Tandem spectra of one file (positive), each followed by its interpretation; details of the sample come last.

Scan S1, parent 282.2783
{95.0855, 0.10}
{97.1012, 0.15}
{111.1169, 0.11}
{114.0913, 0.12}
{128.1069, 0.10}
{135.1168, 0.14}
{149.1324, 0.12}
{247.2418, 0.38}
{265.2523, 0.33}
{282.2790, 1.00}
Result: Tentatively the lipid FA 18:1 amide (C18H35NO, [M+H]+). (p = 0.50). RT 82.4 min.
Assigned peaks: 95.0855 C7H11+ loss of C11H25NO; 97.1012 C7H13+ loss of C11H23NO; 111.1169 C8H15+ loss of C10H21NO; 114.0913 C6H12NO+ loss of C12H24; 128.1069 C7H14NO+ loss of C11H22; 135.1168 C10H15+ loss of C8H21NO; 149.1324 C11H17+ loss of C7H19NO; 247.2418 C18H31+ loss of H2O + NH3; 265.2523 C18H33O+ loss of NH3; 282.2790 C18H36NO+ precursor

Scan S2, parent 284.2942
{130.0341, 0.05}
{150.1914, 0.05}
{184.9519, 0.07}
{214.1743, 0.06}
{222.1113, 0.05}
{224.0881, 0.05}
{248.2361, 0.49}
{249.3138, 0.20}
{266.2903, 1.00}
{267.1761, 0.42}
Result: Ion formula probably C18H38NO+. Much of the strong signal is not assigned to this ion. RT 82.4 min.

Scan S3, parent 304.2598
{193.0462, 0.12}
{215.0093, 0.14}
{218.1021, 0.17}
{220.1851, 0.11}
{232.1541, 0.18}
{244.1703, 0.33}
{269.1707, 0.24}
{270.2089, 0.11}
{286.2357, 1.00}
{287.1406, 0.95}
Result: Composition C18H35NNaO+; not identified further. This ion alone may not settle the call. Much of the strong signal is not assigned to this ion. RT 82.5 min.

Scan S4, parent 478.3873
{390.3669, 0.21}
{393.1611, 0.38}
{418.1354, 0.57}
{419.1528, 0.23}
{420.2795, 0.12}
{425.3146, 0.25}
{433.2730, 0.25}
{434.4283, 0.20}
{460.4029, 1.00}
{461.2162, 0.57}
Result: Ion formula probably C29H52NO4+. Much of the strong signal is not assigned to this ion. RT 82.5 min.

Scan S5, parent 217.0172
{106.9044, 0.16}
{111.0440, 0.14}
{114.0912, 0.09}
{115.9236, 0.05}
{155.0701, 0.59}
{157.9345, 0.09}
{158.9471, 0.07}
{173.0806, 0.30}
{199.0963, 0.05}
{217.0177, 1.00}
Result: Small ions: 111.0440 C6H7O2+. RT 82.6 min.

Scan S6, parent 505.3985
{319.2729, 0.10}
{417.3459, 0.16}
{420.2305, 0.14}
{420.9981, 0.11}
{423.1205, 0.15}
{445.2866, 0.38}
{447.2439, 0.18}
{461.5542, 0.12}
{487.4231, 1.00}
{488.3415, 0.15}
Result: Ion formula probably C30H53N2O4+. This scan alone may not settle the call. Much of the strong signal is not assigned to this ion. RT 82.7 min.

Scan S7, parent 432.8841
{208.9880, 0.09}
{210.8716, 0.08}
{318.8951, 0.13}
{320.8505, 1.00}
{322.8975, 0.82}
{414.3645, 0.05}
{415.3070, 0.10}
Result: Likely inorganic or metal-containing ion. This scan alone may not settle the call. (p = 0.78). RT 82.8 min.

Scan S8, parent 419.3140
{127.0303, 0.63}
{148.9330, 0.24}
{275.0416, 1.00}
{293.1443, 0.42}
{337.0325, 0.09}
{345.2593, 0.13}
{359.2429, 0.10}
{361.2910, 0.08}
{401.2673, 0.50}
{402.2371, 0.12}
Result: Ion formula probably C26H43O4+. This scan alone may not settle the call. Much of the strong signal is not assigned to this ion. RT 82.9 min.

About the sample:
Source: Mus musculus
MS platform: LTQ Orbitrap Velos
Preparation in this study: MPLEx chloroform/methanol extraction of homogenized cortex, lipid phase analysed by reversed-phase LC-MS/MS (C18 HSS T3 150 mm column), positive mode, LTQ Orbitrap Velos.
Time: 6 days
Material: brain cortex
Treatment: West Nile virus E218A mutant
Method: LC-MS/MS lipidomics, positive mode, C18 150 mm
Extract: MPLEx chloroform/methanol, lipid phase
Strain: C57BL/6J
Dataset: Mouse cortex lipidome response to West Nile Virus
